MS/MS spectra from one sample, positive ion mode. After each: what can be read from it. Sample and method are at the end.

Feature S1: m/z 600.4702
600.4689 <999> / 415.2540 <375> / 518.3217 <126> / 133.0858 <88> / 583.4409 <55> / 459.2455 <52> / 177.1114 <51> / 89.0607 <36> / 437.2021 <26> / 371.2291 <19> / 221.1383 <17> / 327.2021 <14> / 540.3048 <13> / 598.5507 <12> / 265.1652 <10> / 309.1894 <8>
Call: Tentatively Polidocanol, CCCCCCCCCCCCOCCOCCOCCOCCOCCOCCOCCOCCOCCO or a related isomer (C30H62O10, [M+NH4]+). Likely class: Organooxygen compounds. (p = 0.66). Observed at 1.5 min.
Peaks:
  m/z 89.0607 C4H9O2+
  m/z 133.0858 C6H13O3+
  m/z 177.1114 C8H17O4+
  m/z 221.1383 C10H21O5+
  m/z 371.2291 C16H35O9+
  m/z 415.2540 C18H39O10+
  m/z 583.4409 C30H63O10+
  m/z 600.4689 C30H66NO10+ (precursor)
Candidates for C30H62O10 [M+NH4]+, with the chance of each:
  Polidocanol, CCCCCCCCCCCCOCCOCCOCCOCCOCCOCCOCCOCCOCCO: 0.66
  CCCCCCCCCCC(C)OCCOCCOCCOCCOCCOCCOCCOCCOCCO (in silico): 0.03
  not listed: 0.31

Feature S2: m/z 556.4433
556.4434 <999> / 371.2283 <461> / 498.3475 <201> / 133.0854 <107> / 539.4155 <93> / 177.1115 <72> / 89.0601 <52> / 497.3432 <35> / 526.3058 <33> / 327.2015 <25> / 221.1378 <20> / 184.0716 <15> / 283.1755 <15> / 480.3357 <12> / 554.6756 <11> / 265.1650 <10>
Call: Tentatively Octaethylene glycol monododecyl ether, CCCCCCCCCCCCOCCOCCOCCOCCOCCOCCOCCOCCO or a related isomer (C28H58O9, [M+NH4]+). Likely class: Organooxygen compounds. (p = 0.69). Observed at 1.6 min.
Peaks:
  m/z 89.0601 C4H9O2+
  m/z 133.0854 C6H13O3+
  m/z 177.1115 C8H17O4+
  m/z 221.1378 C10H21O5+
  m/z 327.2015 C14H31O8+
  m/z 371.2283 C16H35O9+
  m/z 539.4155 C28H59O9+
  m/z 556.4434 C28H62NO9+ (precursor)
Candidates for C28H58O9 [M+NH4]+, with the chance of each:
  Octaethylene glycol monododecyl ether, CCCCCCCCCCCCOCCOCCOCCOCCOCCOCCOCCOCCO: 0.69
  not listed: 0.31

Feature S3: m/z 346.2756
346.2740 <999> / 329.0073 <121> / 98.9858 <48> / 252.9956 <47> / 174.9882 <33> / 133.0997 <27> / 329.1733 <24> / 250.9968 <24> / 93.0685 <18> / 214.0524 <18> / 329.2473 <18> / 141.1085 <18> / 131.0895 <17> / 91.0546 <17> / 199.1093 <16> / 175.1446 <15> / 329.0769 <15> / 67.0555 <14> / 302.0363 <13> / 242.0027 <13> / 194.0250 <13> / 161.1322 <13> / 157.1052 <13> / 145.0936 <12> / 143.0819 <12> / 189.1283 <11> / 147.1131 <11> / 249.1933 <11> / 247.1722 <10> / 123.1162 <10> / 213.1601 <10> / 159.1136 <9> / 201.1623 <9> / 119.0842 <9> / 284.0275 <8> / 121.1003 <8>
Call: Tentative composition C22H36NO2+. Observed at 1.7 min.

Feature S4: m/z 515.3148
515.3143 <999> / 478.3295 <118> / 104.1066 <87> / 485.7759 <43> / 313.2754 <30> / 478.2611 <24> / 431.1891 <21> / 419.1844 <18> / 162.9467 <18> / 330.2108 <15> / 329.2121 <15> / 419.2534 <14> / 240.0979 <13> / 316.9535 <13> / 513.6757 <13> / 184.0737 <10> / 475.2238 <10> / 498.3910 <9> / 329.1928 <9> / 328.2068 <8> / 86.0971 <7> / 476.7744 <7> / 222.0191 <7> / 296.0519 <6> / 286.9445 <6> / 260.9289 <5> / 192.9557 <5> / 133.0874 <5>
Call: Fragments with one fitting formula: 104.1066 C5H14NO+, 86.0971 C5H12N+. Observed at 1.7 min.

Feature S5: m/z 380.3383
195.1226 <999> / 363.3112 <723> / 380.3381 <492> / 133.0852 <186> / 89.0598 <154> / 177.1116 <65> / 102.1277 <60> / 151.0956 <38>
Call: Likely 3,6,9,12-Tetraoxatetracosan-1-ol, CCCCCCCCCCCCOCCOCCOCCOCCO or a close isomer (C20H42O5, [M+NH4]+). (p = 0.79). Observed at 1.8 min.
Peaks:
  m/z 195.1226 C8H19O5+
  m/z 363.3112 C20H43O5+
  m/z 380.3381 C20H46NO5+ (precursor)
Candidates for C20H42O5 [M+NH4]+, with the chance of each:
  3,6,9,12-Tetraoxatetracosan-1-ol, CCCCCCCCCCCCOCCOCCOCCOCCO: 0.79
  2-[2-[2-[2-(3-methylundecoxy)ethoxy]ethoxy]ethoxy]ethanol, CCCCCCCCC(C)CCOCCOCCOCCOCCO: 0.04
  not listed: 0.17

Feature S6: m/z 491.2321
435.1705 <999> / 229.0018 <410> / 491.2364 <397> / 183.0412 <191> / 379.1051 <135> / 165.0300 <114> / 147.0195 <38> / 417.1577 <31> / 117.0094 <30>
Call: Tentative composition C23H41O7P2+. Likely class: Benzene and substituted derivatives. (p = 0.59). Observed at 1.8 min.
Peaks:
  m/z 165.0300 C5H10O4P+
  m/z 229.0018 C5H11O6P2+
  m/z 379.1051 C15H25O7P2+
  m/z 435.1705 C19H33O7P2+
  m/z 491.2364 C23H41O7P2+ (precursor)

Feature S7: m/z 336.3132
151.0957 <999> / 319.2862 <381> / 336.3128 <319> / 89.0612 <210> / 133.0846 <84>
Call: Likely Triethylene Glycol Monododecyl Ether, CCCCCCCCCCCCOCCOCCOCCO or a close isomer (C18H38O4, [M+NH4]+). Likely class: Organooxygen compounds. (p = 0.80). Observed at 1.8 min.
Peaks:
  m/z 151.0957 C6H15O4+
  m/z 319.2862 C18H39O4+
  m/z 336.3128 C18H42NO4+ (precursor)
Candidates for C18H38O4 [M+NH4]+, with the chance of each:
  Triethylene Glycol Monododecyl Ether, CCCCCCCCCCCCOCCOCCOCCO: 0.80
  2-[2-[2-(10-methylundecoxy)ethoxy]ethoxy]ethanol, CC(C)CCCCCCCCCOCCOCCOCCO: 0.03
  not listed: 0.17

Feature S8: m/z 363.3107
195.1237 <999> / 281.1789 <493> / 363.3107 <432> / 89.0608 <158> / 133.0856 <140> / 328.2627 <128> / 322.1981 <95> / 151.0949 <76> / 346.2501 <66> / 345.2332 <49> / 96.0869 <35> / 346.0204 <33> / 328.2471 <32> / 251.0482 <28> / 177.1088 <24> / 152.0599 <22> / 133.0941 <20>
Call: Tentatively 3,6,9,12-Tetraoxatetracosan-1-ol, CCCCCCCCCCCCOCCOCCOCCOCCO or a related isomer (C20H42O5, [M+H]+). A better scan would help confirm this. (p = 0.59). Observed at 1.8 min.
Peaks:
  m/z 195.1237 C8H19O5+
  m/z 363.3107 C20H43O5+ (precursor)
Candidates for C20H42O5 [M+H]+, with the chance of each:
  3,6,9,12-Tetraoxatetracosan-1-ol, CCCCCCCCCCCCOCCOCCOCCOCCO: 0.40
  2-[2-[2-[2-(4-methylundecoxy)ethoxy]ethoxy]ethoxy]ethanol, CCCCCCCC(C)CCCOCCOCCOCCOCCO: 0.04
  2-[2-[2-[2-(3-methylundecoxy)ethoxy]ethoxy]ethoxy]ethanol, CCCCCCCCC(C)CCOCCOCCOCCOCCO: 0.04
  2-[2-[2-[2-(2-methylundecoxy)ethoxy]ethoxy]ethoxy]ethanol, CCCCCCCCCC(C)COCCOCCOCCOCCO: 0.04
  2-[2-[2-(2-dodecan-2-yloxyethoxy)ethoxy]ethoxy]ethanol, CCCCCCCCCCC(C)OCCOCCOCCOCCO: 0.04
  not listed: 0.44

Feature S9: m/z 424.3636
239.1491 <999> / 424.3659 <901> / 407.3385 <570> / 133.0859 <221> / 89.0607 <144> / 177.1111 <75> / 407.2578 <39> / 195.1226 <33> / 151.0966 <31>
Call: Likely Laureth-5, CCCCCCCCCCCCOCCOCCOCCOCCOCCO or a close isomer (C22H46O6, [M+NH4]+). Likely class: Organooxygen compounds. (p = 0.78). Observed at 1.8 min.
Peaks:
  m/z 239.1491 C10H23O6+
  m/z 407.3385 C22H47O6+
  m/z 424.3659 C22H50NO6+ (precursor)
Candidates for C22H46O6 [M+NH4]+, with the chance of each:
  Laureth-5, CCCCCCCCCCCCOCCOCCOCCOCCOCCO: 0.78
  CCCCCCCCCCC(C)OCCOCCOCCOCCOCCO: 0.04
  not listed: 0.18

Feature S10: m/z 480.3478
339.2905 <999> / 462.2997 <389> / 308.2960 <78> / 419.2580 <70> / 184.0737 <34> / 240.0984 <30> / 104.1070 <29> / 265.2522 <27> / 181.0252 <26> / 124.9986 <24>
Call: Tentative composition C24H51NO6P+. (p = 0.57). Observed at 1.9 min.
Peaks:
  m/z 308.2960 C20H38NO+
  m/z 339.2905 C21H39O3+

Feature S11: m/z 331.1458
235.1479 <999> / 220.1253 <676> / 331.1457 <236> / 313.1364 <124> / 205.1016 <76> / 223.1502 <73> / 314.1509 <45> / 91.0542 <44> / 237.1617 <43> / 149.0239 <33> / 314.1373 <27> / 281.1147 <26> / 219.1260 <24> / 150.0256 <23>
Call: Candidate ion formulas, none certain: C18H20FN2O3+, score 0.75. If right, neutral C18H19FN2O3, [M+H]+. If C18H20FN2O3+: assigned ions: 313.1364 C18H18FN2O2+, 235.1479 C15H20FO+. Observed at 1.9 min.

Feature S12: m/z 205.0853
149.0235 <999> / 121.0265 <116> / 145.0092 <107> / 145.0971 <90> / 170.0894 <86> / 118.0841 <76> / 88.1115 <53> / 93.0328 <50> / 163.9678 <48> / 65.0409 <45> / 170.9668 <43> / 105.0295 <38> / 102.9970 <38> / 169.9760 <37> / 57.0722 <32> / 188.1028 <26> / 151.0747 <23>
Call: Tentatively Monobutyl phthalate, CCCCOC(=O)c1ccccc1C(=O)O (C12H14O4, [M+H-H2O]+). Likely class: Benzene and substituted derivatives. A better scan would help confirm this. (p = 0.65). Observed at 2.0 min.
Peaks:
  m/z 93.0328 C6H5O+
  m/z 149.0235 C8H5O3+
Candidates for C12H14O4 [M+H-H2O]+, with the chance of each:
  Monobutyl phthalate, CCCCOC(=O)c1ccccc1C(=O)O: 0.65
  not listed: 0.35

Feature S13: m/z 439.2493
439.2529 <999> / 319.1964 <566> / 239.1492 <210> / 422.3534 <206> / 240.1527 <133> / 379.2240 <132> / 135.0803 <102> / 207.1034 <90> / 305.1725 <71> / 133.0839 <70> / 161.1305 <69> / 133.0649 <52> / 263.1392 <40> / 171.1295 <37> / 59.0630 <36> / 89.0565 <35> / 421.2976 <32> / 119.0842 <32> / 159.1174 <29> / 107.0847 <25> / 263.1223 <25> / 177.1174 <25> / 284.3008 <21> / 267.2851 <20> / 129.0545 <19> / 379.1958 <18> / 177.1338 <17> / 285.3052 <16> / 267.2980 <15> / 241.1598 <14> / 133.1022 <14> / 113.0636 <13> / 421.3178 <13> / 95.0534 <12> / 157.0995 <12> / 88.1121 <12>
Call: Mass differences fit C2H4O2 to 379.2240. Fragments with one fitting formula: 159.1174 C12H15+. Observed at 2.0 min.

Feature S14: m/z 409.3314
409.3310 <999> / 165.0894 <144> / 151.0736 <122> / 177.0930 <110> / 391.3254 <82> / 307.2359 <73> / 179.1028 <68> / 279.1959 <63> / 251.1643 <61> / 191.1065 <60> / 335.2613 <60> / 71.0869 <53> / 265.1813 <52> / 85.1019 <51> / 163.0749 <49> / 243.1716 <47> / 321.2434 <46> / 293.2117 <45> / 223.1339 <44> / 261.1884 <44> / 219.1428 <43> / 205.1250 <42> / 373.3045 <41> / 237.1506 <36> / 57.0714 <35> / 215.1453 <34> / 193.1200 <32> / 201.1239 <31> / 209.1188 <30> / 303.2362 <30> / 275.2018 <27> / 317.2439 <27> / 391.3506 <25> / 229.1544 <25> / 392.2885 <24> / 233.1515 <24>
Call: Tentative composition C25H45O4+. A better scan would help confirm this. Observed at 2.0 min.

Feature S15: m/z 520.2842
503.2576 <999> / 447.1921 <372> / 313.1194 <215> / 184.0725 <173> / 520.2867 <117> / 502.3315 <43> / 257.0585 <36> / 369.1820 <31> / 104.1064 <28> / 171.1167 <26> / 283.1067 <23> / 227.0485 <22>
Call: Candidate ion formulas, none certain: C28H43NO6P+, score 0.26; C27H42N3O5S+, score 0.24. Mass differences fit NH3 to 503.2576. Observed at 2.0 min.

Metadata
Organism or sample type: Mus musculus
Study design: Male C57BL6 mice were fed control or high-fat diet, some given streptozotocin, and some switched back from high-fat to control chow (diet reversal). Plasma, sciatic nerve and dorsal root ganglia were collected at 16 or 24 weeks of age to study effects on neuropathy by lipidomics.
Run details: material: plasma; treatment: high-fat diet, diet reversed to control; strain: C57BL/6; time: 24 weeks of age
Data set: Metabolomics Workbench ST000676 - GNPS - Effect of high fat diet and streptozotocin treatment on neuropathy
